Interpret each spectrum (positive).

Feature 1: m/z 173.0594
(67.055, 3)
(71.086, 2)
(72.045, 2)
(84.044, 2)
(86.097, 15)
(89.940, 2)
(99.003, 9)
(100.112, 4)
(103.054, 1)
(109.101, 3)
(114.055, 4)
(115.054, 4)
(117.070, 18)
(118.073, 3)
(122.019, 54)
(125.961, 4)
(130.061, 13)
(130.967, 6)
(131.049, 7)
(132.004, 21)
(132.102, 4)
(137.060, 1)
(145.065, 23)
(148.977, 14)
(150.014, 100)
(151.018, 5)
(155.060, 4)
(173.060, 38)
Precursor loses CO to 145.065. Small ions: 117.070 C9H9+. RT 3.6 min.

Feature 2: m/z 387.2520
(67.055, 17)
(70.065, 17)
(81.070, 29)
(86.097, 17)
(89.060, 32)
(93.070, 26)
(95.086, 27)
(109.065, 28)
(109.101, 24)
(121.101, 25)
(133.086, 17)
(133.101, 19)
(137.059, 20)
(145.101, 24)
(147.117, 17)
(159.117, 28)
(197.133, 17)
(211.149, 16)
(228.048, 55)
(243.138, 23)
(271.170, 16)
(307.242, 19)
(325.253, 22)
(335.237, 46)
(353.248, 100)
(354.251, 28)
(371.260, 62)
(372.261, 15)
Small ions: 159.117 C12H15+, 147.117 C11H15+, 145.101 C11H13+, 133.101 C10H13+, 121.101 C9H13+, 109.101 C8H13+, 95.086 C7H11+, 93.070 C7H9+, 89.060 C4H9O2+, 86.097 C5H12N+, 81.070 C6H9+, 70.065 C4H8N+, 67.055 C5H7+. RT 3.6 min.

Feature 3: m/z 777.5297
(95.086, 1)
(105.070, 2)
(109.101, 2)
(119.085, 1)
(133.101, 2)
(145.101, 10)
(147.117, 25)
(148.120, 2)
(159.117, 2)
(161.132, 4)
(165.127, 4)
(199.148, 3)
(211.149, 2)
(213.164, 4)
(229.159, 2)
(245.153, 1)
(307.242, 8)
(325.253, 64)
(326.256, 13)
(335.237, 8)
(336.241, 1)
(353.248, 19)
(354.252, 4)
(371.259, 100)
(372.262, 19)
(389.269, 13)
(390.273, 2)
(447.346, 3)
Ion formula probably C48H73O8+. (p = 0.90). RT 4.8 min.
Assigned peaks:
  145.101: C11H13+
  147.117: C11H15+
  165.127: C11H17O+
  213.164: C16H21+
  307.242: C23H31+
  325.253: C23H33O+
  335.237: C24H31O+
  353.248: C24H33O2+
  371.259: C24H35O3+
  389.269: C24H37O4+

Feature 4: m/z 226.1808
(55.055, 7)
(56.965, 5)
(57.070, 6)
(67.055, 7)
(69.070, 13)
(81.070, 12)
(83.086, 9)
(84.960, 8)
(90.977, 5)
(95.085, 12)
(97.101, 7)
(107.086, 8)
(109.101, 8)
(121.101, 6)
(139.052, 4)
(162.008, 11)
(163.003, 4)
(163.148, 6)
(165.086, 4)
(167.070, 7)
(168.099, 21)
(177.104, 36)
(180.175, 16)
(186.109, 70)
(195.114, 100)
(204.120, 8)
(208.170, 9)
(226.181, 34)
Ion formula probably C13H24NO2+. Some main peaks are unassigned, so the spectrum may be mixed. RT 3.8 min.

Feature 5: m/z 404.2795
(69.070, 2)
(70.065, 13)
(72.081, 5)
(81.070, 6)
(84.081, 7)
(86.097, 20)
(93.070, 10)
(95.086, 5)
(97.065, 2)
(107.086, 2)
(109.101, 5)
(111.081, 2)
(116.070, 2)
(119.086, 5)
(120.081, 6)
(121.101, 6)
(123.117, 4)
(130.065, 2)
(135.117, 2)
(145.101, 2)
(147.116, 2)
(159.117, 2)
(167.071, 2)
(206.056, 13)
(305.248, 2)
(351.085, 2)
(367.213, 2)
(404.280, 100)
Small ions: 159.117 C12H15+, 147.116 C11H15+, 145.101 C11H13+, 135.117 C10H15+, 130.065 C9H8N+, 123.117 C9H15+, 121.101 C9H13+, 119.086 C9H11+, 116.070 C5H10NO2+, 109.101 C8H13+, 107.086 C8H11+, 95.086 C7H11+, 93.070 C7H9+, 86.097 C5H12N+, 84.081 C5H10N+, 81.070 C6H9+, 72.081 C4H10N+, 70.065 C4H8N+, 69.070 C5H9+. RT 3.2 min.

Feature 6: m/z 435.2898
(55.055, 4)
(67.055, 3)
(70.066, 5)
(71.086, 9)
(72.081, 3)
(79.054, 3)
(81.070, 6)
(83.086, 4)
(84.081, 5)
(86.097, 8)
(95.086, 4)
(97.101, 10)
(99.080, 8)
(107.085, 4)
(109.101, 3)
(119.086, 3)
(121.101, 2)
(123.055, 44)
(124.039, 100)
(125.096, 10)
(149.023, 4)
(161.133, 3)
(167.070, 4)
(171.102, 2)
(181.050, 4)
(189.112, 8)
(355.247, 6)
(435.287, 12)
Small ions: 97.101 C7H13+, 86.097 C5H12N+, 84.081 C5H10N+, 81.070 C6H9+, 71.086 C5H11+, 70.066 C4H8N+. RT 3.3 min.

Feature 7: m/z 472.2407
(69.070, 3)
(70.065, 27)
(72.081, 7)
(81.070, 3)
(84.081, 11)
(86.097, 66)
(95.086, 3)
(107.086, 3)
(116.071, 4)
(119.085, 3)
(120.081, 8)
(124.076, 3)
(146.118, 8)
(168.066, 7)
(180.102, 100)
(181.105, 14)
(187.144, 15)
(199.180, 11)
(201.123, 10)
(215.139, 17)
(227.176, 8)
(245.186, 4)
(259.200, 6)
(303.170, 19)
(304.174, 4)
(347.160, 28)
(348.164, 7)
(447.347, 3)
Small ions: 86.097 C5H12N+, 84.081 C5H10N+, 72.081 C4H10N+, 70.065 C4H8N+. RT 3.3 min.

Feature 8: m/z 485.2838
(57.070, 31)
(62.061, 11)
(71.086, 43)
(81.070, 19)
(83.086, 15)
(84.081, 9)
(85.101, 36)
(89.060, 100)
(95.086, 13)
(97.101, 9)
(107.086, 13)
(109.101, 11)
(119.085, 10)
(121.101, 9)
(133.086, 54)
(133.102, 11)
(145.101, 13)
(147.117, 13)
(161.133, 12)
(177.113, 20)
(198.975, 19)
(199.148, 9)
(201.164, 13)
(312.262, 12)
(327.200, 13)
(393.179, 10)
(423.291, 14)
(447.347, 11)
Ion formula probably C22H42N2NaO8+. Another ion of the same compound would help confirm this. (p = 0.88). RT 5.1 min.
Assigned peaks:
  57.070: C4H9+
  62.061: C2H8NO+
  71.086: C5H11+
  81.070: C6H9+
  83.086: C6H11+
  84.081: C5H10N+
  85.101: C6H13+
  89.060: C4H9O2+
  95.086: C7H11+
  97.101: C7H13+
  107.086: C8H11+
  109.101: C8H13+
  119.085: C9H11+
  121.101: C9H13+
  133.086: C6H13O3+
  133.102: C10H13+
  145.101: C11H13+
  147.117: C11H15+
  161.133: C12H17+
  177.113: C8H17O4+
  199.148: C15H19+
  201.164: C15H21+
  327.200: C14H31O8+

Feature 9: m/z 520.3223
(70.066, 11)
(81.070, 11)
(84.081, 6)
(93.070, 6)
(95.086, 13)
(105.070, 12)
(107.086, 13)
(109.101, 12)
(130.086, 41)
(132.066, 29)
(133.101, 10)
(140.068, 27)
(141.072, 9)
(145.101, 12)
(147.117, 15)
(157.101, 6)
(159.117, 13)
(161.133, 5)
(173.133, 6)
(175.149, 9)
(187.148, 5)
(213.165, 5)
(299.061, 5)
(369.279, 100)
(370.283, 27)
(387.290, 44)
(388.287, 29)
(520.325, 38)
Ion formula probably C27H47NNaO7+. Another ion of the same compound would help confirm this. (p = 0.68). RT 4.0 min.
Assigned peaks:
  70.066: C4H8N+
  81.070: C6H9+
  84.081: C5H10N+
  93.070: C7H9+
  95.086: C7H11+
  105.070: C8H9+
  107.086: C8H11+
  109.101: C8H13+
  130.086: C6H12NO2+
  132.066: C5H10NO3+
  133.101: C10H13+
  140.068: C5H11NNaO2+
  145.101: C11H13+
  147.117: C11H15+
  157.101: C12H13+
  159.117: C12H15+
  161.133: C12H17+
  173.133: C13H17+
  175.149: C13H19+
  187.148: C14H19+
  213.165: C16H21+
  369.279: C25H37O2+
  388.287: C24H38NO3+
  520.325: precursor

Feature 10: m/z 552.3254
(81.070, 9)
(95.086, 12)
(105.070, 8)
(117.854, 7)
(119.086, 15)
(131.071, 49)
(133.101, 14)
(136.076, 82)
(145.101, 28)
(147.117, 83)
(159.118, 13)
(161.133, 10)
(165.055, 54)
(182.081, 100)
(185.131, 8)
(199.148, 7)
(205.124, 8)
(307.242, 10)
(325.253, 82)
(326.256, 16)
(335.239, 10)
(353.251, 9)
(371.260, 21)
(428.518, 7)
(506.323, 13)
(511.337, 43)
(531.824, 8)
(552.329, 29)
Candidate ion formulas, none certain: C32H46N3O3S+ (score 0.11, explains 94%); C28H46N3O8+ (score 0.10, explains 91%). Small ions: 161.133 C12H17+, 159.118 C12H15+, 147.117 C11H15+, 145.101 C11H13+, 133.101 C10H13+, 131.071 C6H11O3+, 119.086 C9H11+, 105.070 C8H9+, 95.086 C7H11+, 81.070 C6H9+. RT 4.5 min.

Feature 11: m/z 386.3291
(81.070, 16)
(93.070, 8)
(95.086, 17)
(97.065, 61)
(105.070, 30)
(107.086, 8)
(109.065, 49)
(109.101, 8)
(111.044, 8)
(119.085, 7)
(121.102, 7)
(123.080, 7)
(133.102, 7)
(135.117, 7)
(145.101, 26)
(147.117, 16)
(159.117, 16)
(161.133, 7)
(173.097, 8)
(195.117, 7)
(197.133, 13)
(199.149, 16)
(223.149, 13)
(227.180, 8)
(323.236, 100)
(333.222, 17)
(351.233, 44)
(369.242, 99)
Ion formula probably C22H44NO4+. Some main peaks are unassigned, so the spectrum may be mixed. RT 4.4 min.

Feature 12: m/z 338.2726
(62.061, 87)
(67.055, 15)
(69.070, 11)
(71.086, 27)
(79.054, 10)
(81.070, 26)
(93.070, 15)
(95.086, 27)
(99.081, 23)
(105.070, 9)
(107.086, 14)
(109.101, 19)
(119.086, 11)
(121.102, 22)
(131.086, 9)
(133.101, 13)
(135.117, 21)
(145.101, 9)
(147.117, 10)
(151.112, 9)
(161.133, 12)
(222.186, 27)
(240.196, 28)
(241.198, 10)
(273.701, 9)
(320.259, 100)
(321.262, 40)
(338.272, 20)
Small ions: 135.117 C10H15+, 133.101 C10H13+, 131.086 C10H11+, 121.102 C9H13+, 119.086 C9H11+, 109.101 C8H13+, 107.086 C8H11+, 105.070 C8H9+, 95.086 C7H11+, 93.070 C7H9+, 81.070 C6H9+, 79.054 C6H7+, 71.086 C5H11+, 69.070 C5H9+, 67.055 C5H7+, 62.061 C2H8NO+. RT 4.9 min.

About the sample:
Sample origin: Mus musculus
Instrument: Q Exactive
Study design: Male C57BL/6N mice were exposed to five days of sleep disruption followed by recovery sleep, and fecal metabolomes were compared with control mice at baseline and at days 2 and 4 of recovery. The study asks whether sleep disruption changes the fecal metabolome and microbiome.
Strain: C57BL/6N
Material: feces
Method: C18 UHPLC, Q Exactive, positive mode
Project: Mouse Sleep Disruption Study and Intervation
Keywords: Sleep Disruption
